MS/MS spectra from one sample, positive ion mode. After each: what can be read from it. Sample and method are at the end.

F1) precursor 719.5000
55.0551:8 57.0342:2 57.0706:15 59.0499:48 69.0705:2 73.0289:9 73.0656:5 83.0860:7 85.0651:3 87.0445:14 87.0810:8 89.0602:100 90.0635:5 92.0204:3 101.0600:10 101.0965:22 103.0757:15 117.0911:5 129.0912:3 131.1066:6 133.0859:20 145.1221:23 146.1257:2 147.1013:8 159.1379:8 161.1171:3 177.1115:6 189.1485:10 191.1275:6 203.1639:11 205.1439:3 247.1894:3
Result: Fragments with one fitting formula: 159.1379 C9H19O2+, 133.0859 C6H13O3+, 131.1066 C7H15O2+, 103.0757 C5H11O2+, 101.0965 C6H13O+, 101.0600 C5H9O2+, 89.0602 C4H9O2+, 87.0810 C5H11O+, 87.0445 C4H7O2+, 83.0860 C6H11+, 73.0289 C3H5O2+. Observed at 137 s.

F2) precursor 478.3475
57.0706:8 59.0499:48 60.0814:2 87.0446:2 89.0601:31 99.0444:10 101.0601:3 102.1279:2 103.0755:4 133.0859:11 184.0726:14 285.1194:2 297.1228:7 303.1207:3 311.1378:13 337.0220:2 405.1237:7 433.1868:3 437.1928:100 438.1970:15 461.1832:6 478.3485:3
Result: Fragments with one fitting formula: 133.0859 C6H13O3+, 99.0444 C5H7O2+, 89.0601 C4H9O2+. Observed at 137 s.

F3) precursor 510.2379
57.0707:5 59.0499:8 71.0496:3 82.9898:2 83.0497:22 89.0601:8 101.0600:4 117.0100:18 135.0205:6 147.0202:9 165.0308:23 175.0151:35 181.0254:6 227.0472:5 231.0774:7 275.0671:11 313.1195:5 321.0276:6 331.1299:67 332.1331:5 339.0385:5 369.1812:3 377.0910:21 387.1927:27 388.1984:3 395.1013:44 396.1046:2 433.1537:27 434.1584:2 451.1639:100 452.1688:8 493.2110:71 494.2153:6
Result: C22H42NO8P2+; most likely C22H38O8P2 as [M+NH4]+. No structure assigned. Observed at 142 s.

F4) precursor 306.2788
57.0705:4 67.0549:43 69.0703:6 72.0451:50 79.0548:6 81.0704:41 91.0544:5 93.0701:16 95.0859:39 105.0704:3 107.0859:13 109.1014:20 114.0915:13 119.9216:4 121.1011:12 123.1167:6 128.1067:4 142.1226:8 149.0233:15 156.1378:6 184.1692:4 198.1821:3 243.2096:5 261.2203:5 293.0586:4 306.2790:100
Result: Likely the lipid FA 18:3 amide of dimethylamine (C20H35NO, [M+H]+). Observed at 172 s.
Peak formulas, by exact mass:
- 57.0705: C4H9+
- 67.0549: C5H7+
- 69.0703: C5H9+
- 72.0451: C3H6NO+
- 79.0548: C6H7+
- 81.0704: C6H9+
- 91.0544: C7H7+
- 93.0701: C7H9+
- 95.0859: C7H11+
- 105.0704: C8H9+
- 107.0859: C8H11+
- 109.1014: C8H13+
- 114.0915: C6H12NO+
- 121.1011: C9H13+
- 123.1167: C9H15+
- 128.1067: C7H14NO+
- 142.1226: C8H16NO+
- 156.1378: C9H18NO+
- 184.1692: C11H22NO+
- 306.2790: C20H36NO+ precursor

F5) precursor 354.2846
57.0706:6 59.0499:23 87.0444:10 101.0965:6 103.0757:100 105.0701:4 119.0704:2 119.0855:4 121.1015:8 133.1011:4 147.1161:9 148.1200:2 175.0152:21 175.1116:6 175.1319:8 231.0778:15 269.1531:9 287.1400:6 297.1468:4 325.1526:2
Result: C17H40NO6+; most likely C17H36O6 as [M+NH4]+. No structure assigned. Class: Organooxygen compounds. Observed at 177 s.
Chance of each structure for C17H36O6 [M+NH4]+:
- 0.40 CCCCOCCOCCOCOCCOCCOCCCC
- 0.60 something else
Peak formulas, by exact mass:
- 57.0706: C4H9+
- 59.0499: C3H7O+
- 87.0444: C4H7O2+
- 101.0965: C6H13O+
- 103.0757: C5H11O2+
- 121.1015: C9H13+
- 133.1011: C10H13+
- 175.1116: C12H15O+

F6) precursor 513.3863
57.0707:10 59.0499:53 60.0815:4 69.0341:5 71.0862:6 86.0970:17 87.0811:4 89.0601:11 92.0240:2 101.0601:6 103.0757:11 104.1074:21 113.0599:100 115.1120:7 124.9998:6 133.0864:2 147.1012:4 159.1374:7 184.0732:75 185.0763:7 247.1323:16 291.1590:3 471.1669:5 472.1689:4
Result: Fragments with one fitting formula: 115.1120 C7H15O+, 113.0599 C6H9O2+, 104.1074 C5H14NO+, 103.0757 C5H11O2+, 101.0601 C5H9O2+, 89.0601 C4H9O2+, 86.0970 C5H12N+, 71.0862 C5H11+. Observed at 183 s.

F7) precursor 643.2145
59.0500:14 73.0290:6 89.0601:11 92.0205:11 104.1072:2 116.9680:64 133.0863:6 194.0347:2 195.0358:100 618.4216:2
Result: Fragments with one fitting formula: 133.0863 C6H13O3+, 89.0601 C4H9O2+, 73.0290 C3H5O2+. Observed at 187 s.

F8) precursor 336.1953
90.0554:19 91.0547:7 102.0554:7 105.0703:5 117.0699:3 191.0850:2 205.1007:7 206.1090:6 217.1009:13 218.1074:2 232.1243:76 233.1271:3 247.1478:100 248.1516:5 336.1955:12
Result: C22H26NO2+; most likely C22H25NO2 as [M+H]+. No structure assigned. Observed at 191 s.
Chance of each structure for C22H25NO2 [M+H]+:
- 0.14 COC(=O)N(C)CCC=C1c2ccccc2C(C)(C)c2ccccc21 (in silico)
- 0.86 something else
Peak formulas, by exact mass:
- 90.0554: C3H8NO2+
- 91.0547: C7H7+
- 102.0554: C4H8NO2+
- 105.0703: C8H9+
- 205.1007: C16H13+
- 217.1009: C17H13+
- 232.1243: C18H16+•
- 336.1955: C22H26NO2+ precursor

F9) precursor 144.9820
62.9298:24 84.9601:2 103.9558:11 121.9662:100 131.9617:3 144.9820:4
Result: Reads as inorganic or metal-containing ion. Observed at 204 s.

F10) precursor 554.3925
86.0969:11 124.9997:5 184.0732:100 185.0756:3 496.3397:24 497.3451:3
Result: C26H57N3O7P+; most likely C26H53N2O7P as [M+NH4]+. No structure assigned. Observed at 220 s.
Peak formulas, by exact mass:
- 86.0969: C5H12N+
- 124.9997: C2H6O4P+
- 184.0732: C5H15NO4P+
- 496.3397: C24H51NO7P+

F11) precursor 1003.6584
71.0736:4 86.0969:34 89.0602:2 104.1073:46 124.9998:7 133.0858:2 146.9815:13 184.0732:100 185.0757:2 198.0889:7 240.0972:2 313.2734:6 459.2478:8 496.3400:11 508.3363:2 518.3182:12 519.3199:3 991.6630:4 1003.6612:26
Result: Fragments with one fitting formula: 104.1073 C5H14NO+, 86.0969 C5H12N+. Observed at 221 s.

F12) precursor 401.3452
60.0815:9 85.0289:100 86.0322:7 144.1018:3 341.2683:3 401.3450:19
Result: Tentative composition C23H46NO4+. The selected precursor is its M+1 isotope peak. Observed at 225 s.

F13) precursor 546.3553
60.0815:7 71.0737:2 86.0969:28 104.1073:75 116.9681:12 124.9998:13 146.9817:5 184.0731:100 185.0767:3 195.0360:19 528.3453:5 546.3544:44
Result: Tentatively the lipid LPC 20:3 (C28H52NO7P, [M+H]+). Observed at 226 s.
Peak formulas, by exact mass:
- 60.0815: C3H10N+
- 86.0969: C5H12N+
- 104.1073: C5H14NO+
- 124.9998: C2H6O4P+
- 184.0731: C5H15NO4P+
- 528.3453: C28H51NO6P+
- 546.3544: C28H53NO7P+ precursor

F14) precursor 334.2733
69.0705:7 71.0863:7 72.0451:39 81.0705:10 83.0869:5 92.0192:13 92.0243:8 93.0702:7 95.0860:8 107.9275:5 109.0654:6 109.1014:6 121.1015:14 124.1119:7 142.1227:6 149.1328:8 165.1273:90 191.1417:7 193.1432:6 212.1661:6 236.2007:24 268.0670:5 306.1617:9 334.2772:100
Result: Candidate ion formulas, none certain: C21H36NO2+ (score 0.54, explains 64%). The first would be C21H35NO2 as [M+H]+. If C21H36NO2+: fragment formulas: 236.2007 C15H26NO+, 165.1273 C11H17O+, 149.1328 C11H17+, 142.1227 C8H16NO+, 124.1119 C8H14N+, 121.1015 C9H13+, 109.1014 C8H13+, 109.0654 C7H9O+, 95.0860 C7H11+, 93.0702 C7H9+, 81.0705 C6H9+, 72.0451 C3H6NO+, 71.0863 C5H11+, 69.0705 C5H9+. Observed at 229 s.

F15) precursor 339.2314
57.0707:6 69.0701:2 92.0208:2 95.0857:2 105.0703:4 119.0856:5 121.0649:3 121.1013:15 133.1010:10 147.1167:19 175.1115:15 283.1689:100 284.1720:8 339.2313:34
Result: Ion formula C23H31O2+; adduct and structure open. Observed at 241 s.

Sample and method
Source: Homo sapiens
Mass spectrometer: Q-Exactive MS
Study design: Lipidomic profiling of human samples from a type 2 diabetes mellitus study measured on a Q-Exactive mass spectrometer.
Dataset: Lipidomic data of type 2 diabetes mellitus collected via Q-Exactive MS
